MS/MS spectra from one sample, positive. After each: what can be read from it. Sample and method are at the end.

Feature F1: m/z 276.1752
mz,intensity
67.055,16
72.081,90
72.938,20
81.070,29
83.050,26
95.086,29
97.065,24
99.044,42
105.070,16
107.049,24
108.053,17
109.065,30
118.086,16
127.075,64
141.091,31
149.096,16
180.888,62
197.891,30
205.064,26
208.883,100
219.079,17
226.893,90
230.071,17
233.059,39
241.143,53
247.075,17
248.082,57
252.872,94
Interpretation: Small ions: 118.086 C5H12NO2+, 105.070 C8H9+, 95.086 C7H11+, 81.070 C6H9+, 72.081 C4H10N+, 67.055 C5H7+. No formula scored well. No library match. RT = 204 s

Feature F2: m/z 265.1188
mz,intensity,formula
91.055,5,C7H7+
93.070,3,
99.044,4,
103.055,6,C8H7+
105.070,3,
115.054,19,C9H7+
117.070,42,C9H9+
119.085,3,
128.062,3,
129.070,4,C10H9+
131.085,4,
145.065,85,C10H9O+
147.080,5,C10H11O+
155.060,10,C10H7N2+
156.057,18,C11H8O+•
157.065,4,
159.080,4,
161.060,4,
173.060,100,C11H9O2+ (C2H8N2O2 lost)
175.075,3,
187.076,4,
190.062,38,C11H10O3+•
202.063,4,
203.070,15,C12H11O3+ (CH6N2O lost)
205.086,92,C12H13O3+ (CH4N2O lost)
217.086,59,
235.096,9,
247.132,3,
Interpretation: Likely formula C13H16N2O4 ([M+H]+, ion C13H17N2O4+). Confidence 0.76. RT = 206 s

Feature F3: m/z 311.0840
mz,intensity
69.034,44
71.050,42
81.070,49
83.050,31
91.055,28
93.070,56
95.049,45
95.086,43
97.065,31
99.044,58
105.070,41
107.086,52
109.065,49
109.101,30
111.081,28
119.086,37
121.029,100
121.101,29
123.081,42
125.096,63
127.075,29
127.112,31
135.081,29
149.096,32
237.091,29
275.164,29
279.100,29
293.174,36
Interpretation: Small ions: 119.086 C9H11+, 109.101 C8H13+, 107.086 C8H11+, 105.070 C8H9+, 95.086 C7H11+, 93.070 C7H9+, 91.055 C7H7+, 81.070 C6H9+, 71.050 C4H7O+, 69.034 C4H5O+. Often a marker: 91.055 (benzyl or tropylium); isomers are possible. Formula candidates: C18H16O3P+ (96% of fragment height); C19H16ClO2+ (96% of fragment height). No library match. RT = 206 s

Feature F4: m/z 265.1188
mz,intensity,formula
71.050,10,C4H7O+
91.055,13,C7H7+
93.070,15,C7H9+
95.050,10,C6H7O+
99.044,31,C5H7O2+
105.070,19,C8H9+
107.086,12,C8H11+
109.065,15,C7H9O+
115.054,23,C9H7+
117.070,45,C9H9+
119.086,17,C9H11+
121.065,16,C8H9O+
145.065,94,C10H9O+
145.101,11,C11H13+
147.080,19,C10H11O+
155.060,11,C10H7N2+
156.057,21,C11H8O+•
161.096,20,C11H13O+
173.060,100,C11H9O2+ (C2H8N2O2 lost)
187.112,12,
189.091,13,C12H13O2+ (CH4N2O2 lost)
190.062,40,C11H10O3+•
203.070,14,C12H11O3+ (CH6N2O lost)
205.086,77,C12H13O3+ (CH4N2O lost)
205.122,14,
207.101,37,C12H15O3+ (CH2N2O lost)
217.086,60,
247.132,19,
Interpretation: Best ion formula, uncertain: C13H17N2O4+. Confidence 0.60. RT = 204 s

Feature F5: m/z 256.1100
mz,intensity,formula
55.055,53,C4H7+
67.055,39,C5H7+
69.034,33,C4H5O+
69.071,36,C5H9+
81.071,31,C6H9+
83.086,27,C6H11+
86.060,36,C4H8NO+
93.070,44,C7H9+
95.049,72,C6H7O+
95.086,33,C7H11+
97.065,33,C6H9O+
99.044,31,C5H7O2+
101.060,44,C5H9O2+
107.086,29,C8H11+
109.065,31,C7H9O+
111.081,26,C7H11O+
153.070,36,
167.049,30,C9H10ClN+•
181.065,43,C10H12ClN+•
195.044,48,C10H10ClNO+•
210.067,86,C11H13ClNO+ (C2H6O lost)
210.149,27,
213.054,100,C10H12ClNO2+•
220.105,37,
228.077,32,
238.145,45,
239.128,33,
241.049,77,
Interpretation: Likely formula C13H18ClNO2 ([M+H]+, ion C13H19ClNO2+). A better scan would help confirm this. Confidence 0.74. RT = 205 s.
Structure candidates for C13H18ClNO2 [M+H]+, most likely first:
hydroxybupropion, CC(NC(C)(C)CO)C(=O)c1cccc(Cl)c1: 0.10
Radafaxine, CC1NC(C)(C)COC1(O)c1cccc(Cl)c1: 0.09
none of these: 0.81

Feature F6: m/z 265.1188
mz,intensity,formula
81.070,10,C6H9+
91.055,12,C7H7+
93.070,17,C7H9+
95.049,14,C6H7O+
95.086,13,C7H11+
99.044,25,C5H7O2+
105.070,15,C8H9+
107.086,14,C8H11+
109.065,17,C7H9O+
115.054,16,C9H7+
117.070,42,C9H9+
119.086,13,C9H11+
123.080,13,C8H11O+
135.080,12,C9H11O+
145.065,73,C10H9O+
145.101,13,C11H13+
147.081,11,C10H11O+
156.057,13,C11H8O+•
173.060,99,C11H9O2+ (C2H8N2O2 lost)
187.111,12,
190.062,34,C11H10O3+•
203.070,16,C12H11O3+ (CH6N2O lost)
205.086,100,C12H13O3+ (CH4N2O lost)
205.121,15,
207.102,10,C12H15O3+ (CH2N2O lost)
217.086,57,
229.122,10,
247.132,21,
Interpretation: Best ion formula, uncertain: C13H17N2O4+. Confidence 0.60. RT = 207 s

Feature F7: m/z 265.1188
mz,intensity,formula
79.055,19,C6H7+
81.070,25,C6H9+
91.055,21,C7H7+
93.070,38,C7H9+
95.050,28,C6H7O+
95.086,26,C7H11+
99.044,47,C5H7O2+
105.070,29,C8H9+
107.086,24,C8H11+
109.065,31,C7H9O+
111.081,22,C7H11O+
117.070,39,C9H9+
119.086,24,C9H11+
121.065,20,C8H9O+
123.081,24,C8H11O+
131.086,20,C10H11+
135.081,28,C9H11O+
145.065,84,C10H9O+
145.101,22,C11H13+
147.080,22,C10H11O+
161.096,20,C11H13O+
173.060,100,C11H9O2+ (C2H8N2O2 lost)
187.112,22,
190.062,35,C11H10O3+•
205.086,82,C12H13O3+ (CH4N2O lost)
205.122,30,
217.086,50,
247.133,43,
Interpretation: Best ion formula, uncertain: C13H17N2O4+. Confidence 0.60. RT = 208 s

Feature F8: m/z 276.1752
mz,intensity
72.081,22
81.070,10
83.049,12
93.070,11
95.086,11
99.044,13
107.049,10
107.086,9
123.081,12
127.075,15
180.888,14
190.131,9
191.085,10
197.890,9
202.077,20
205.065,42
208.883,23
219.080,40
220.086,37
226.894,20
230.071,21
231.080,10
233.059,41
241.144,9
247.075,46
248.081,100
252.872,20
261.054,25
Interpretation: Small ions: 95.086 C7H11+, 93.070 C7H9+, 81.070 C6H9+, 72.081 C4H10N+. No formula scored well. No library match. RT = 205 s

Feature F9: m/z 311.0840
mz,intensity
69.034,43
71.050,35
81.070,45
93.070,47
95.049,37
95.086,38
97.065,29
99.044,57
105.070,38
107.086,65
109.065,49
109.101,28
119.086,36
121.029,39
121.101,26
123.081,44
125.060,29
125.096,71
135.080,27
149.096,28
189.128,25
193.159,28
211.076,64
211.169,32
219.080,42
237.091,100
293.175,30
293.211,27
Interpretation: Small ions: 119.086 C9H11+, 109.101 C8H13+, 107.086 C8H11+, 105.070 C8H9+, 95.086 C7H11+, 93.070 C7H9+, 81.070 C6H9+, 71.050 C4H7O+, 69.034 C4H5O+. Formula candidates: C18H16O3P+ (92% of fragment height); C19H16ClO2+ (92% of fragment height). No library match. RT = 204 s

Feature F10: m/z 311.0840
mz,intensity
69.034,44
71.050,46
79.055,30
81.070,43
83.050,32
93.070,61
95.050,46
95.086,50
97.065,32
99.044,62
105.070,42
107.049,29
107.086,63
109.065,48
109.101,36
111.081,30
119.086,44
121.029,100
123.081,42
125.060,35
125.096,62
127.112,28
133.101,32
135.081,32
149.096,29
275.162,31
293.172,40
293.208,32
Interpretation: Small ions: 119.086 C9H11+, 109.101 C8H13+, 107.086 C8H11+, 105.070 C8H9+, 95.086 C7H11+, 93.070 C7H9+, 81.070 C6H9+, 79.055 C6H7+, 71.050 C4H7O+, 69.034 C4H5O+. Formula candidates: C18H16O3P+ (91% of fragment height); C19H16ClO2+ (91% of fragment height). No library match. RT = 207 s

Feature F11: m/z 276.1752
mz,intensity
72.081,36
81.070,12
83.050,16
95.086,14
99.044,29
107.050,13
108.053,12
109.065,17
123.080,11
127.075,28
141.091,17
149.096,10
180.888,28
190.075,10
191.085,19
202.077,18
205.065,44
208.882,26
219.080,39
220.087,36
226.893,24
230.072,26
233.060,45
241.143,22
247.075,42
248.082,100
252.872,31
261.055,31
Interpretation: Small ions: 95.086 C7H11+, 81.070 C6H9+, 72.081 C4H10N+. No formula scored well. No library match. RT = 205 s

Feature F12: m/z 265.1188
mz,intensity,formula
91.054,6,C7H7+
93.070,6,C7H9+
95.049,4,C6H7O+
95.086,4,C7H11+
99.044,8,C5H7O2+
103.055,5,C8H7+
105.070,5,C8H9+
109.065,5,C7H9O+
115.054,18,C9H7+
117.070,41,C9H9+
119.086,6,C9H11+
131.086,5,C10H11+
145.065,82,C10H9O+
147.081,6,C10H11O+
155.060,8,C10H7N2+
156.057,15,C11H8O+•
161.096,5,C11H13O+
173.060,100,C11H9O2+ (C2H8N2O2 lost)
187.112,4,
190.062,39,C11H10O3+•
202.063,6,
203.070,15,C12H11O3+ (CH6N2O lost)
205.086,83,C12H13O3+ (CH4N2O lost)
205.119,6,
207.102,4,C12H15O3+ (CH2N2O lost)
217.086,54,
235.096,8,
247.132,7,
Interpretation: Likely formula C13H16N2O4 ([M+H]+, ion C13H17N2O4+). Confidence 0.76. RT = 206 s

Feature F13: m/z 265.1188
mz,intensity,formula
91.055,4,C7H7+
93.070,3,
99.045,3,
103.055,5,C8H7+
115.054,17,C9H7+
117.070,39,C9H9+
119.086,3,
128.062,3,
129.070,4,
131.086,3,
145.065,80,C10H9O+
147.080,4,C10H11O+
155.060,9,C10H7N2+
156.057,17,C11H8O+•
157.065,3,
159.080,3,
160.052,2,
161.059,4,
173.060,100,C11H9O2+ (C2H8N2O2 lost)
175.075,4,
187.075,4,
190.062,37,C11H10O3+•
202.062,4,
203.070,17,C12H11O3+ (CH6N2O lost)
205.086,96,C12H13O3+ (CH4N2O lost)
207.102,3,
217.086,58,
235.096,11,
Interpretation: Likely formula C13H16N2O4 ([M+H]+, ion C13H17N2O4+). Confidence 0.76. RT = 205 s

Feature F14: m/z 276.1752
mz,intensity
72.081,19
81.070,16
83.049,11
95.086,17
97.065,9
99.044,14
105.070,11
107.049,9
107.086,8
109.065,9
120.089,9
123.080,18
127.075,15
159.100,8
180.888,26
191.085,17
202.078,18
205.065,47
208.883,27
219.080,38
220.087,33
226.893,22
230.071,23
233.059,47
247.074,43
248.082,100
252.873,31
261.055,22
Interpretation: Small ions: 105.070 C8H9+, 95.086 C7H11+, 81.070 C6H9+, 72.081 C4H10N+. No formula scored well. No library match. RT = 206 s

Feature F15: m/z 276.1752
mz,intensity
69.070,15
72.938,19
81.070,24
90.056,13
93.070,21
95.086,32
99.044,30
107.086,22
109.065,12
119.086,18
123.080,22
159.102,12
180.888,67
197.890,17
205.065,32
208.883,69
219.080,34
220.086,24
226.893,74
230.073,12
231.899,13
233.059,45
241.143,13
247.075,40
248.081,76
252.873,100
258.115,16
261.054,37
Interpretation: Small ions: 119.086 C9H11+, 95.086 C7H11+, 93.070 C7H9+, 90.056 C3H8NO2+, 81.070 C6H9+, 69.070 C5H9+. No formula scored well. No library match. RT = 207 s

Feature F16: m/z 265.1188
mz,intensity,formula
91.055,4,C7H7+
93.070,3,
99.044,5,C5H7O2+
103.055,5,C8H7+
105.070,3,
115.054,19,C9H7+
117.070,40,C9H9+
119.086,4,C9H11+
129.070,4,C10H9+
145.065,83,C10H9O+
147.080,6,C10H11O+
155.060,9,C10H7N2+
156.057,18,C11H8O+•
157.065,4,C11H9O+
159.080,4,
161.060,4,
161.096,3,
173.060,100,C11H9O2+ (C2H8N2O2 lost)
175.075,3,
187.075,4,
190.062,38,C11H10O3+•
202.062,4,
203.070,16,C12H11O3+ (CH6N2O lost)
205.086,87,C12H13O3+ (CH4N2O lost)
207.101,5,C12H15O3+ (CH2N2O lost)
217.086,58,
235.096,9,
247.133,4,
Interpretation: Likely formula C13H16N2O4 ([M+H]+, ion C13H17N2O4+). Confidence 0.76. RT = 205 s

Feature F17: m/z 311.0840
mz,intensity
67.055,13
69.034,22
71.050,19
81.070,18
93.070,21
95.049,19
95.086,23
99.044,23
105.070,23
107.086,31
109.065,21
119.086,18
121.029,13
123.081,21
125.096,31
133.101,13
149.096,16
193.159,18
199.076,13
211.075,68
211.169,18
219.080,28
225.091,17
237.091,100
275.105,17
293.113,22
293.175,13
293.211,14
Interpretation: Small ions: 119.086 C9H11+, 107.086 C8H11+, 105.070 C8H9+, 95.086 C7H11+, 93.070 C7H9+, 81.070 C6H9+, 71.050 C4H7O+, 69.034 C4H5O+, 67.055 C5H7+. Formula candidates: C18H16O3P+ (87% of fragment height); C19H16ClO2+ (87% of fragment height). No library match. RT = 204 s

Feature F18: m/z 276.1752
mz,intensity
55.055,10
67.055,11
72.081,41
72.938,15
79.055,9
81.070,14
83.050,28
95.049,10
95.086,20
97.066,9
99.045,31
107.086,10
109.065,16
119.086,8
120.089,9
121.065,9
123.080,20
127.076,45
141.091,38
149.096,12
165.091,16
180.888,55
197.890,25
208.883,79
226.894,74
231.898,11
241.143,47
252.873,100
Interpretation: Small ions: 119.086 C9H11+, 97.066 C6H9O+, 95.086 C7H11+, 83.050 C5H7O+, 81.070 C6H9+, 79.055 C6H7+, 72.081 C4H10N+, 67.055 C5H7+, 55.055 C4H7+. No formula scored well. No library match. RT = 204 s

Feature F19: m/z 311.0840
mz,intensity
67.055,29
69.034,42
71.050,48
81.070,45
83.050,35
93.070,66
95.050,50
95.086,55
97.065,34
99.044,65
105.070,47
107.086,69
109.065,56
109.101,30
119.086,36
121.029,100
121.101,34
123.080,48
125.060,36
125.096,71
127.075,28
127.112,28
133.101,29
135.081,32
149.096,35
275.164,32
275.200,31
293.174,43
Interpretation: Small ions: 119.086 C9H11+, 109.101 C8H13+, 107.086 C8H11+, 105.070 C8H9+, 95.086 C7H11+, 93.070 C7H9+, 81.070 C6H9+, 71.050 C4H7O+, 69.034 C4H5O+, 67.055 C5H7+. Formula candidates: C18H16O3P+ (95% of fragment height); C19H16ClO2+ (95% of fragment height). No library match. RT = 207 s

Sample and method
Source given for the study: chemicals
MS platform: Q Exactive Plus
Sample metadata: time: 10080 min; dose: 0.00001 uM; material: hydroxybupropion; setting: Metal surface
Data set: Swabbing Project Massive Documents data
Keywords: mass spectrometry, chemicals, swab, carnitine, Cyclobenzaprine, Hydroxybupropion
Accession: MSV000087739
